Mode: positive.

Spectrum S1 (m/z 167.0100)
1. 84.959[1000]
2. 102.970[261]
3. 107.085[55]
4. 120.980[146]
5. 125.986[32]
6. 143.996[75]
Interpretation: Likely calcium adduct ion: CaC3H8N2O2Na+. Estimated probability 0.86. RT 275 s.

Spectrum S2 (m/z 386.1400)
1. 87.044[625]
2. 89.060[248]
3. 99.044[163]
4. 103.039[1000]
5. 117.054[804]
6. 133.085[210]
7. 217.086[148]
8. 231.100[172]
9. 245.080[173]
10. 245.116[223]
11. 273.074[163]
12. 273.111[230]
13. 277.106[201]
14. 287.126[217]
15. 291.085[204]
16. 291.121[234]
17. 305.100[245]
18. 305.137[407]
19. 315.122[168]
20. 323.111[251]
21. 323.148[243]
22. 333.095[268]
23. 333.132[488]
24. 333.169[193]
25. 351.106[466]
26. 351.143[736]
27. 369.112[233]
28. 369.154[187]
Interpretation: Small ions: 133.085 C6H13O3+, 117.054 C5H9O3+, 103.039 C4H7O3+, 99.044 C5H7O2+, 89.060 C4H9O2+, 87.044 C4H7O2+. Possible markers: 133.085 (polyethylene glycol unit), 89.060 (polyethylene glycol unit). Formula: undetermined. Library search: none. RT 257 s.

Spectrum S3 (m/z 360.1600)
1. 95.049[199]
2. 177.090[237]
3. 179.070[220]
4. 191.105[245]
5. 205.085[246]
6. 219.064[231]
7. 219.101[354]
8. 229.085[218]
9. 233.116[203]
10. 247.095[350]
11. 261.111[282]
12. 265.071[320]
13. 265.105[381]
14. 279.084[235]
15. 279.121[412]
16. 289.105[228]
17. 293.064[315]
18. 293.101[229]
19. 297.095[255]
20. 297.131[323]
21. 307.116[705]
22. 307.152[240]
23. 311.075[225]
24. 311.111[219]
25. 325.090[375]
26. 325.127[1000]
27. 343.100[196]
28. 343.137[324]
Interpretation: Small ions: 95.049 C6H7O+. Formula: undetermined. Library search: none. RT 239 s.

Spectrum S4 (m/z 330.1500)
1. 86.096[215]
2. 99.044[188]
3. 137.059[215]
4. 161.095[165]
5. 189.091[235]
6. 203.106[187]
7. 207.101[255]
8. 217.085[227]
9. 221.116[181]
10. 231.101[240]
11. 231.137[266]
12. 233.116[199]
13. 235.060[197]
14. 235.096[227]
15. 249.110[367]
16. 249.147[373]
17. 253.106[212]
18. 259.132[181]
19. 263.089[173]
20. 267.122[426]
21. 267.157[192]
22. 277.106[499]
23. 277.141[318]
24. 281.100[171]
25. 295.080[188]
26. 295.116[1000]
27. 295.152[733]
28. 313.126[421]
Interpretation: Small ions: 99.044 C5H7O2+, 86.096 C5H12N+. Possible markers: 86.096 (leucine or isoleucine immonium). Formula: undetermined. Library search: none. RT 248 s.

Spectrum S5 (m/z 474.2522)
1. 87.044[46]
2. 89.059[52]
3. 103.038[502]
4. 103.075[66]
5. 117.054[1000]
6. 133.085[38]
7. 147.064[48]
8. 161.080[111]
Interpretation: [M+NH4]+ of C19H36O12, probably COC(=O)COCCOCCOCCOCCOCCOCCOCCOCC(=O)O. Likely class: Carboxylic acids and derivatives. Estimated probability 0.72. RT 273 s.
Candidates for C19H36O12 [M+NH4]+, with the chance of each: COC(=O)COCCOCCOCCOCCOCCOCCOCCOCC(=O)O (0.72); not listed (0.28)
Peaks: 161.080: C7H13O4+ (*CCOCCOCC(=O)OC); 147.064: C6H11O4+; 117.054: C5H9O3+ (*CCOCC(=O)OC); 103.075: C5H11O2+; 103.038: C4H7O3+; 89.059: C4H9O2+; 87.044: C4H7O2+

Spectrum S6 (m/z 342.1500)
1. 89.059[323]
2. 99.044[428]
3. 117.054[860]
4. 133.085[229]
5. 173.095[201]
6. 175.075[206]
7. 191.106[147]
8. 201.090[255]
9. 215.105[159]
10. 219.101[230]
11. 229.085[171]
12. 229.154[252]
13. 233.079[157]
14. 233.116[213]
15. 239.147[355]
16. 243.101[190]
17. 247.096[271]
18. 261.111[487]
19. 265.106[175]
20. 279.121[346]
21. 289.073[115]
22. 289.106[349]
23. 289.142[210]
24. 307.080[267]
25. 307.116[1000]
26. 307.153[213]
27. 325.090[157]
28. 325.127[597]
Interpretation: Likely calcium adduct ion: CaC16H29NO2Cl+. Estimated probability 0.55. RT 250 s.

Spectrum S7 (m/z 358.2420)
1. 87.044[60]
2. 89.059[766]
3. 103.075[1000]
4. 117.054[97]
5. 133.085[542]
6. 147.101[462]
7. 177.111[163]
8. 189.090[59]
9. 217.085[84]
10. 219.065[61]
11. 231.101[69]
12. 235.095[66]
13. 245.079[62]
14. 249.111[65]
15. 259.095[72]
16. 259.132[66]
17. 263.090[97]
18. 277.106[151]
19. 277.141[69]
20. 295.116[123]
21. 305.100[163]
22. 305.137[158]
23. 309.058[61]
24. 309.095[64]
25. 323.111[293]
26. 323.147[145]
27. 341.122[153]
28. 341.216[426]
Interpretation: [M+NH4]+ of C15H32O8; a weak lead is COCCOCCOCCOCCOCCOCCOCCO or something close to it. Likely class: Organooxygen compounds. Estimated probability 0.51. RT 237 s.
Candidates for C15H32O8 [M+NH4]+, with the chance of each: COCCOCCOCCOCCOCCOCCOCCO (0.40); not listed (0.60)
Peaks: 341.216: C15H33O8+ (NH3 lost); 189.090: C12H13O2+; 177.111: C8H17O4+; 147.101: C7H15O3+; 133.085: C6H13O3+; 117.054: C5H9O3+; 103.075: C5H11O2+; 89.059: C4H9O2+; 87.044: C4H7O2+

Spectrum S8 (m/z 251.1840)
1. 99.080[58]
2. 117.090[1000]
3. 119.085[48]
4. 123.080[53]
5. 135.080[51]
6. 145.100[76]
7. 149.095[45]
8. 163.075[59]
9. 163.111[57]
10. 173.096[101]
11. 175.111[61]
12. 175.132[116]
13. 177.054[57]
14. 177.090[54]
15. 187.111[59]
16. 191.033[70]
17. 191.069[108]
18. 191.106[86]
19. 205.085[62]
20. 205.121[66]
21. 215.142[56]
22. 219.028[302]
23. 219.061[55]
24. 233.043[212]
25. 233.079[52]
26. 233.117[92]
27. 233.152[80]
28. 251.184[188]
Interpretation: Likely formula C12H26O5 ([M+H]+, ion C12H27O5+). Likely class: Organooxygen compounds. A better scan would help confirm this. Estimated probability 0.93. RT 274 s.
Candidates for C12H26O5 [M+H]+, with the chance of each: CC(O)COCC(C)OC(C)COCC(C)O (0.26); Tetrapropylene glycol, CC(O)COC(C)COC(C)COC(C)CO (0.16); CC(O)COC(C)COCC(C)OCC(C)O (0.15); 1-[2-[2-(2-hydroxypropoxy)propoxy]propoxy]propan-2-ol, CC(O)COCC(C)OCC(C)OCC(C)O (0.08); 3-[3-[3-(3-hydroxypropoxy)propoxy]propoxy]propan-1-ol, OCCCOCCCOCCCOCCCO (0.08); not listed (0.27)
Peaks: 251.184: C12H27O5+ (precursor); 175.132: C9H19O3+ (C3H8O2 lost); 163.111: C11H15O+ (CH12O4 lost); 149.095: C10H13O+; 135.080: C9H11O+; 123.080: C8H11O+; 119.085: C9H11+; 117.090: C6H13O2+; 99.080: C6H11O+

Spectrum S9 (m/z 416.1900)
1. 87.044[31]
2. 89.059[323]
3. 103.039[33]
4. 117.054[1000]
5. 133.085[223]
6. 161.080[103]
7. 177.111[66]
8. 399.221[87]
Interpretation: Tentative composition C19H30NO9+. Estimated probability 0.56. RT 257 s.
Candidates for C19H26O9 [M+NH4]+, with the chance of each: COC(=O)COCCOCCOCCOCCOC(=O)C(=O)c1ccccc1 (0.31); not listed (0.69)
Peaks: 177.111: C8H17O4+; 161.080: C7H13O4+; 133.085: C6H13O3+; 117.054: C5H9O3+; 89.059: C4H9O2+

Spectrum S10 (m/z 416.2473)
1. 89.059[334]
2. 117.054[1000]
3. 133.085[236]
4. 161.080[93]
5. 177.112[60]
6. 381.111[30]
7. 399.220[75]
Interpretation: [M+NH4]+ of C17H34O10; a weak lead is COC(=O)COCCOCCOCCOCCOCCOCCOCCO or something close to it. Likely class: Carboxylic acids and derivatives. Estimated probability 0.52. RT 252 s.
Candidates for C17H34O10 [M+NH4]+, with the chance of each: COC(=O)COCCOCCOCCOCCOCCOCCOCCO (0.38); not listed (0.62)
Peaks: 399.220: C17H35O10+ (NH3 lost); 177.112: C8H17O4+; 161.080: C7H13O4+; 133.085: C6H13O3+; 117.054: C5H9O3+; 89.059: C4H9O2+

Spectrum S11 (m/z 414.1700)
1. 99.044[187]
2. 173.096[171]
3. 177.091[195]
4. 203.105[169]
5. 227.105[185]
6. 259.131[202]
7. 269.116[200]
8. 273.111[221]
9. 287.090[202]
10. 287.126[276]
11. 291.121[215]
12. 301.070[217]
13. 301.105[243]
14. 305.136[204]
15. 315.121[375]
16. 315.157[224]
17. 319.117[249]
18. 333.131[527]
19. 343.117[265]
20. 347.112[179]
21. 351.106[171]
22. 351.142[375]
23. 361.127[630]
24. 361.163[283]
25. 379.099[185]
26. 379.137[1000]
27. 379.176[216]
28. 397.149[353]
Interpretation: Reads as metal adduct ion. Estimated probability 0.71. RT 254 s.

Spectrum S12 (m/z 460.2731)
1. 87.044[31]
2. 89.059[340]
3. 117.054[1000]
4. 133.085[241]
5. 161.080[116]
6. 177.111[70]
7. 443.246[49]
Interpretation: [M+NH4]+ of C19H38O11, probably COC(=O)COCCOCCOCCOCCOCCOCCOCCOCCO. Likely class: Carboxylic acids and derivatives. Estimated probability 0.74. RT 273 s.
Candidates for C19H38O11 [M+NH4]+, with the chance of each: COC(=O)COCCOCCOCCOCCOCCOCCOCCOCCO (0.74); O=C(O)CCOCCOCCOCCOCCOCCOCCOCCOCCO (0.05); not listed (0.21)
Peaks: 443.246: C19H39O11+ (NH3 lost); 177.111: C8H17O4+ (*CCOCCOCCOCCO); 161.080: C7H13O4+; 133.085: C6H13O3+ (*CCOCCOCCO); 117.054: C5H9O3+; 89.059: C4H9O2+ (*CCOCCO)

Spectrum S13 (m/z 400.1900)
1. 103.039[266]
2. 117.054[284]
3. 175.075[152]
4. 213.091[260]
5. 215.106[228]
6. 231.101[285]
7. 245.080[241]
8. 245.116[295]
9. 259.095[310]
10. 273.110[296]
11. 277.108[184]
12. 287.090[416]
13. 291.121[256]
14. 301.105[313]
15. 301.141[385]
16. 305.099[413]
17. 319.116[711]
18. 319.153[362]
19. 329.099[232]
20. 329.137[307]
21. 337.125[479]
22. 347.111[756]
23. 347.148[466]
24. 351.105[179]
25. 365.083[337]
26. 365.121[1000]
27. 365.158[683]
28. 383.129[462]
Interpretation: Reads as metal adduct ion. Estimated probability 0.67. RT 238 s.

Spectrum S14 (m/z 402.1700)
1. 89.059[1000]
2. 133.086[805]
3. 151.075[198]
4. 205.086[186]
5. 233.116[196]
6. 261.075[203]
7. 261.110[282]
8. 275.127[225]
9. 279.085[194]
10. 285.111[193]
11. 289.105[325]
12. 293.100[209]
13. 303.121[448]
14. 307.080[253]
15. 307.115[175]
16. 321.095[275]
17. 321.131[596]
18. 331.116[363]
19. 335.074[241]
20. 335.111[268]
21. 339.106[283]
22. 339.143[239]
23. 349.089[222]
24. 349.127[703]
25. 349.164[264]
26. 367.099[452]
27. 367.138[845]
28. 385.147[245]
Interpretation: Reads as metal adduct ion. Estimated probability 0.51. RT 239 s.

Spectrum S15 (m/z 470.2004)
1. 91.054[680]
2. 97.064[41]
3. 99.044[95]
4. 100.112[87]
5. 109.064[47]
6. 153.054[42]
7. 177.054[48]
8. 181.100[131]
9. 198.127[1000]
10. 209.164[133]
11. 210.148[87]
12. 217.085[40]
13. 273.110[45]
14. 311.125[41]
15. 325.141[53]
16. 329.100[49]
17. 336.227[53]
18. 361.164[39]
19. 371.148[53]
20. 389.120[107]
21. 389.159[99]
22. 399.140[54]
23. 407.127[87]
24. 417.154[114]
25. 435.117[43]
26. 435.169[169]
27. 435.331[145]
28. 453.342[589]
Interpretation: Tentative composition C22H32NO10+. A better scan would help confirm this. Estimated probability 0.79. RT 276 s.
Peaks: 389.159: C21H25O7+ (CH7NO3 lost); 371.148: C21H23O6+ (CH9NO4 lost); 325.141: C20H21O4+; 273.110: C16H17O4+; 210.148: C12H20NO2+; 198.127: C14H16N+; 181.100: C14H13+; 177.054: C10H9O3+; 153.054: C8H9O3+; 109.064: C7H9O+; 99.044: C5H7O2+; 97.064: C6H9O+; 91.054: C7H7+

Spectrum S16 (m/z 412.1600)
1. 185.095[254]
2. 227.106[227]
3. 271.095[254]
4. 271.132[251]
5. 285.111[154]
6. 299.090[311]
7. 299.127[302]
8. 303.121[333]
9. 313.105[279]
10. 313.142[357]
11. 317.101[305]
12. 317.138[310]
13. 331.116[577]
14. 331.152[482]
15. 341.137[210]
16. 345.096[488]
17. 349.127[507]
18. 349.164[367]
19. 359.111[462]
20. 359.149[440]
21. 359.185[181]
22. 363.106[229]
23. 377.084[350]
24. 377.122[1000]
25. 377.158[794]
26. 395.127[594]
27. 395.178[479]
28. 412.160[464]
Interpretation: Tentative composition C19H26NO9+. A better scan would help confirm this. Estimated probability 0.68. RT 258 s.
Peaks: 412.160: C19H26NO9+ (precursor); 377.122: C19H21O8+ (H2O + NH3 lost); 363.106: C18H19O8+ (CH7NO lost); 359.111: C19H19O7+ (2 H2O + NH3 lost); 349.127: C18H21O7+ (CH5NO2 lost); 345.096: C18H17O7+ (CH9NO2 lost); 331.116: C18H19O6+ (CH7NO3 lost); 317.138: C18H21O5+ (CH5NO4 lost); 317.101: C17H17O6+ (C2H9NO3 lost); 313.105: C18H17O5+ (CH9NO4 lost); 303.121: C17H19O5+; 299.127: C18H19O4+; 299.090: C17H15O5+; 285.111: C17H17O4+; 271.132: C17H19O3+; 271.095: C16H15O4+; 227.106: C15H15O2+; 185.095: C13H13O+

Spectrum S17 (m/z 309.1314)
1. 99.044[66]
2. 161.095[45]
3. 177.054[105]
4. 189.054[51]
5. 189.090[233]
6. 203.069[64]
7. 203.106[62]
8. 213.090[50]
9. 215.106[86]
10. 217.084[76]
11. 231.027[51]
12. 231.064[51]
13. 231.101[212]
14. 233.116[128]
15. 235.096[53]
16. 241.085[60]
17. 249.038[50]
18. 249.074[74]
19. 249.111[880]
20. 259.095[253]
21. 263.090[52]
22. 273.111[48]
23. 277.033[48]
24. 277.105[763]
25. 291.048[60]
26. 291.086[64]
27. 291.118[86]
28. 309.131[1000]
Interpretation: Likely calcium adduct ion: CaC10H25N2O6+. Estimated probability 0.59. RT 236 s.

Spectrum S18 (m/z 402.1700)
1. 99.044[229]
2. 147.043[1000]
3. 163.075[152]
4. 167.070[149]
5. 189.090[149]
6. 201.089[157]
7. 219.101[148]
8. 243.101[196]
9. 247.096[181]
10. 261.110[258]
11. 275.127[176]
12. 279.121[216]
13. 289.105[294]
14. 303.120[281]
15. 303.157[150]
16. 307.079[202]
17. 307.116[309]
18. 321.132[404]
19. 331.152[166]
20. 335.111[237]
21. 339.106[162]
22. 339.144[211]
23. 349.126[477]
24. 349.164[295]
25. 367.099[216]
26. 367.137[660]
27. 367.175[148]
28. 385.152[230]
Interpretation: Likely calcium adduct ion: CaC13H34N2O7S+. Estimated probability 0.70. RT 269 s.

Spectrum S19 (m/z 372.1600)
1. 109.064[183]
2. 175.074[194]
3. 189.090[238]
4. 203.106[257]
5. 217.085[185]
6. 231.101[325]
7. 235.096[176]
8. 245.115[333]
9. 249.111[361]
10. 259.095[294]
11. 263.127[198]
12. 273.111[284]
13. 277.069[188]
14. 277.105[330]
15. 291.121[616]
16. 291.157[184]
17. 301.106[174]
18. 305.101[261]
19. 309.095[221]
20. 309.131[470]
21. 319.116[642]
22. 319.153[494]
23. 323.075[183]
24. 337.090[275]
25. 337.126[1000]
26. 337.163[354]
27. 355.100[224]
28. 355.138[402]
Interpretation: Small ions: 109.064 C7H9O+. Formula: undetermined. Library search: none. RT 259 s.

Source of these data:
Source given for the study: environmental samples
Mass spectrometer: Q Exactive
Run details: material: soil dissolved organic matter; method: C18 reverse phase, positive mode, Q Exactive; extract: solid phase extraction (PPL), methanol
Title: Soil DOM
Accession: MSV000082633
